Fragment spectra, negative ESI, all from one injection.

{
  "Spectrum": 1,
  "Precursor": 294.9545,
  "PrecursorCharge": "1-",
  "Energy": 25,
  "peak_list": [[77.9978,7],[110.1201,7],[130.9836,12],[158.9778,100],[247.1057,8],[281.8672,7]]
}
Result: Reads as inorganic or metal-containing ion. Estimated probability 0.65. Elutes at 18.1 min.

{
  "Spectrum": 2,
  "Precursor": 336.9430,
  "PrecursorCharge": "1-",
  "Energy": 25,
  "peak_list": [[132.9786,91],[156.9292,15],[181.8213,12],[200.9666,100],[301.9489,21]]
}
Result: Reads as inorganic or metal-containing ion. Estimated probability 0.80. Elutes at 18.1 min.

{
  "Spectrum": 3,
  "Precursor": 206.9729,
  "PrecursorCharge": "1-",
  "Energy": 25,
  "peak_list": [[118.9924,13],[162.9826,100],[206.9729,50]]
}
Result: Reads as inorganic or metal-containing ion. Estimated probability 0.80. Elutes at 18.1 min.

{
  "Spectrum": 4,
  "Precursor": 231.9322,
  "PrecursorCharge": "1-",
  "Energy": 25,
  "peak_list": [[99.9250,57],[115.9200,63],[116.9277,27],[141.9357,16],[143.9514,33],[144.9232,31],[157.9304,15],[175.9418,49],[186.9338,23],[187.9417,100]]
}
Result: Reads as inorganic or metal-containing ion. Estimated probability 0.80. Elutes at 18.1 min.

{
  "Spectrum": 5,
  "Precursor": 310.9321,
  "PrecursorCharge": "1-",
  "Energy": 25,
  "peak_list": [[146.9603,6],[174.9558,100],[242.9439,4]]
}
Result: Reads as inorganic or metal-containing ion. Estimated probability 0.80. Elutes at 18.1 min.

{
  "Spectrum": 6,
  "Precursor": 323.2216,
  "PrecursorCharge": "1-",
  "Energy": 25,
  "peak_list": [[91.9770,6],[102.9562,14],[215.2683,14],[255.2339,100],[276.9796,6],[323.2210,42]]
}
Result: Ion formula probably C17H32NaO4-. Another ion of the same compound would help confirm this. Estimated probability 0.83. Elutes at 18.1 min.
Fragment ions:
  255.2339 C16H31O2-
  323.2210 C17H32NaO4- precursor

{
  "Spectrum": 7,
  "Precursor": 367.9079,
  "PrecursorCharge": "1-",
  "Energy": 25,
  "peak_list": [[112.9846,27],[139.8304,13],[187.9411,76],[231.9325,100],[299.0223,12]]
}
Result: Reads as inorganic or metal-containing ion. Estimated probability 0.80. Elutes at 18.1 min.

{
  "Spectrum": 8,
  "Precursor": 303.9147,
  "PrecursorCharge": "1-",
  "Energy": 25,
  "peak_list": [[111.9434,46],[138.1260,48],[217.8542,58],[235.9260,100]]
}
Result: Reads as inorganic or metal-containing ion. Estimated probability 0.65. Elutes at 18.1 min.

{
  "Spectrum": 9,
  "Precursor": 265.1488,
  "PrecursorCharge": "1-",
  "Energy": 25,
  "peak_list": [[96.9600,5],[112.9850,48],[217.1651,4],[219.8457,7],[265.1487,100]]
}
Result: Ion formula probably C12H25O4S-. Elutes at 18.1 min.

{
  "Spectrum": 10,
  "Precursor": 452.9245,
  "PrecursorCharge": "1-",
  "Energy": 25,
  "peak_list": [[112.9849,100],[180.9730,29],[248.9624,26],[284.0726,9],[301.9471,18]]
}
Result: Reads as inorganic or metal-containing ion. Estimated probability 0.80. Elutes at 18.1 min.

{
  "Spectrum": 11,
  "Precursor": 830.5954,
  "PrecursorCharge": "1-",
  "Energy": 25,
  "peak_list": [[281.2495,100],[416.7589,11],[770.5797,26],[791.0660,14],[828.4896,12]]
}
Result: Probably PC 36:2, C44H84NO8P, as [M+HCOO]-. Estimated probability 0.81. Elutes at 18.1 min.
Fragment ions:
  281.2495 C18H33O2-

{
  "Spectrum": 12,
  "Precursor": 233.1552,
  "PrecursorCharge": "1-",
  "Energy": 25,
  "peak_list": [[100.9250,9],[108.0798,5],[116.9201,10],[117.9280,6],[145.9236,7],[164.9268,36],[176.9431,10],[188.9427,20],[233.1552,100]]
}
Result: Reads as inorganic or metal-containing ion. Estimated probability 0.80. The spectrum may be mixed. Elutes at 18.1 min.

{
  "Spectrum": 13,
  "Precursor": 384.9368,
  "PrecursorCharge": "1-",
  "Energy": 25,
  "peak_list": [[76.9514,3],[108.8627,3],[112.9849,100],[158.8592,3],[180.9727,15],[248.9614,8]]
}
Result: Reads as salt cluster ion (C6O6F9Na2-). Estimated probability 0.96. Elutes at 18.1 min.

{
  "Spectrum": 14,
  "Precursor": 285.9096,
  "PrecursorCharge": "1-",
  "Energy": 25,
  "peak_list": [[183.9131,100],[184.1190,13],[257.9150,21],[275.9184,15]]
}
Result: Reads as inorganic or metal-containing ion. Estimated probability 0.65. Elutes at 18.1 min.

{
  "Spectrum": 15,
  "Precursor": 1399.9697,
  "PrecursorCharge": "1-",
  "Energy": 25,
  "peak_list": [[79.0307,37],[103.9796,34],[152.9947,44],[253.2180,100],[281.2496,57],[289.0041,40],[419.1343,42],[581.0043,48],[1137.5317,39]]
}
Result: Ion formula probably C77H141O17P2-. Estimated probability 0.55. Elutes at 18.1 min.
Fragment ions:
  253.2180 C16H29O2-
  281.2496 C18H33O2-
  289.0041 C10H11O6P2-

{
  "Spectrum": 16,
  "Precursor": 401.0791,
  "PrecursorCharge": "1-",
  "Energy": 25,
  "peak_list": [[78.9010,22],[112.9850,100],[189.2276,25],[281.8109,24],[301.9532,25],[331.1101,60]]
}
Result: Reads as inorganic or metal-containing ion. Estimated probability 0.65. Elutes at 18.1 min.

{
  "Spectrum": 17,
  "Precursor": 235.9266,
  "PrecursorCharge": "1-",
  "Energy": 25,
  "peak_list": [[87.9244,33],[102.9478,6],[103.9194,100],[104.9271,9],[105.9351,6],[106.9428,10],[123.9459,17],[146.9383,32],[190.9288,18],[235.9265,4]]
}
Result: Reads as inorganic or metal-containing ion. Estimated probability 0.80. Elutes at 18.1 min.

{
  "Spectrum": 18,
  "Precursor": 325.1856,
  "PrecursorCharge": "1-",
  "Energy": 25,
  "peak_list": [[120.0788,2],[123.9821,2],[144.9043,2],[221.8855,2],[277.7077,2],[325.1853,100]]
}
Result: Ion formula probably C18H29O3S-. Elutes at 18.1 min.

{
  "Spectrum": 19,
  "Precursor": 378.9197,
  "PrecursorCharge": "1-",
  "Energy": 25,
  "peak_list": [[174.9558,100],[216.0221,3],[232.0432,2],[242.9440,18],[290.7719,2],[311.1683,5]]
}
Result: Reads as inorganic or metal-containing ion. Estimated probability 0.80. Elutes at 18.1 min.

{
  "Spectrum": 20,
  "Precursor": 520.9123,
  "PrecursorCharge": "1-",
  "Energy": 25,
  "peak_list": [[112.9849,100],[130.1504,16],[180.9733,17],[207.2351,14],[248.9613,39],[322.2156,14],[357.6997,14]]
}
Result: Reads as inorganic or metal-containing ion. Estimated probability 0.80. Elutes at 18.1 min.

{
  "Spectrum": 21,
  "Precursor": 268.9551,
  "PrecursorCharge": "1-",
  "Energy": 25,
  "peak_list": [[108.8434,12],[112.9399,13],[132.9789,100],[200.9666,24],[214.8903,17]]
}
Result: Reads as inorganic or metal-containing ion. Estimated probability 0.65. Elutes at 18.1 min.

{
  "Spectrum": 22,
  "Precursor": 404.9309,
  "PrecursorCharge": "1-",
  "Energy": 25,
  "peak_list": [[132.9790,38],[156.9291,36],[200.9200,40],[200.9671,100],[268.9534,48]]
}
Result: Reads as inorganic or metal-containing ion. Estimated probability 0.80. Elutes at 18.1 min.

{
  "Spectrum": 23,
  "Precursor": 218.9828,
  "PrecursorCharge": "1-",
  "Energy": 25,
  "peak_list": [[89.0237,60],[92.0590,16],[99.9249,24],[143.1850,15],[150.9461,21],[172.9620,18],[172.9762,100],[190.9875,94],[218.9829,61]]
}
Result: Reads as inorganic or metal-containing ion. Estimated probability 0.80. Elutes at 18.1 min.

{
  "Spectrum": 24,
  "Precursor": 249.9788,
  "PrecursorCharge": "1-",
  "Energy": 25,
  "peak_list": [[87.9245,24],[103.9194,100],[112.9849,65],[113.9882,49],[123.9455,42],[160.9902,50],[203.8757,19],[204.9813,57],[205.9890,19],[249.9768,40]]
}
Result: Reads as inorganic or metal-containing ion. Estimated probability 0.80. Elutes at 18.1 min.

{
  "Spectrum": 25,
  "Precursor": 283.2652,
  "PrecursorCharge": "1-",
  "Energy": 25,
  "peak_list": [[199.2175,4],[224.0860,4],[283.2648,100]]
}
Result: Ion formula probably C18H35O2-. A better scan would help confirm this. Elutes at 18.1 min.

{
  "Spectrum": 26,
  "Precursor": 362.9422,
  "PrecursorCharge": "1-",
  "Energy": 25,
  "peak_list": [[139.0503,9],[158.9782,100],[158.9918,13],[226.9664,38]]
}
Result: Reads as inorganic or metal-containing ion. Estimated probability 0.65. Elutes at 18.1 min.

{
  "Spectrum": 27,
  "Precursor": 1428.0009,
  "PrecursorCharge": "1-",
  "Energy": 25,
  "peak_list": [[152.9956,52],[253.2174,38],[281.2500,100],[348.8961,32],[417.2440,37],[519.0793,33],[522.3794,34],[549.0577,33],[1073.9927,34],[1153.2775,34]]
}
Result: Ion formula probably C79H145O17P2-. Estimated probability 0.65. Elutes at 18.1 min.
Fragment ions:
  152.9956 C3H6O5P-
  253.2174 C16H29O2-
  281.2500 C18H33O2-
  417.2440 C28H33O3-

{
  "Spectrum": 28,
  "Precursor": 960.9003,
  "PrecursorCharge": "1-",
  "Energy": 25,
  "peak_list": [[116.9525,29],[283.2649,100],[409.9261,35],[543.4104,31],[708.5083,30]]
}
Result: Ion formula probably C61H118NO6-. A better scan would help confirm this. Some main peaks are unassigned, so the spectrum may be mixed. Elutes at 18.1 min.

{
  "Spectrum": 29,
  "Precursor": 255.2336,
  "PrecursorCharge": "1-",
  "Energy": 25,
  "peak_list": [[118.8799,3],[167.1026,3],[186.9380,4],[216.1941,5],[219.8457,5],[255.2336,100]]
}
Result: Ion formula probably C16H31O2-. May be an in-source fragment. Elutes at 18.2 min.

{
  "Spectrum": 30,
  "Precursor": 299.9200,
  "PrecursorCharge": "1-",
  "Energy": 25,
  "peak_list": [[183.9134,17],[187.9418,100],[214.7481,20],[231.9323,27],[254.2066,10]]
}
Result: Reads as inorganic or metal-containing ion. Estimated probability 0.65. Elutes at 18.2 min.

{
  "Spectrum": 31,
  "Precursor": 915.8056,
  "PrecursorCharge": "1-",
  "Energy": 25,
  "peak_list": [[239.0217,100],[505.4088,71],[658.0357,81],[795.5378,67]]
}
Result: Ion formula probably C58H107O7-. A better scan would help confirm this. Elutes at 18.2 min.

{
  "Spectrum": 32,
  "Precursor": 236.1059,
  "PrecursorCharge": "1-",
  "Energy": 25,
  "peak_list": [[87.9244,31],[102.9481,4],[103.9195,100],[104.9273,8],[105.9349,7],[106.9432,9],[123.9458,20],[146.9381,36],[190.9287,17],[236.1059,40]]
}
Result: Reads as inorganic or metal-containing ion. Estimated probability 0.80. The spectrum may be mixed. Elutes at 18.2 min.

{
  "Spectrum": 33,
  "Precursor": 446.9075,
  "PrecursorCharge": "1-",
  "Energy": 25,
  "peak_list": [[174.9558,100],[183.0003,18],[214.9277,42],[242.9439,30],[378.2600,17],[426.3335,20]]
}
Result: Reads as inorganic or metal-containing ion. Estimated probability 0.65. Elutes at 18.2 min.

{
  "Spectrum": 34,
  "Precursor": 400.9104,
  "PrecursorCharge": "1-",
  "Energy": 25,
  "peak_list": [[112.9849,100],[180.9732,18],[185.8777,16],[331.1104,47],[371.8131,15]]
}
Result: Reads as inorganic or metal-containing ion. Estimated probability 0.65. Elutes at 18.2 min.

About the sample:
Source: Homo sapiens
MS platform: ABI Sciex 6600 TripleTOF
Run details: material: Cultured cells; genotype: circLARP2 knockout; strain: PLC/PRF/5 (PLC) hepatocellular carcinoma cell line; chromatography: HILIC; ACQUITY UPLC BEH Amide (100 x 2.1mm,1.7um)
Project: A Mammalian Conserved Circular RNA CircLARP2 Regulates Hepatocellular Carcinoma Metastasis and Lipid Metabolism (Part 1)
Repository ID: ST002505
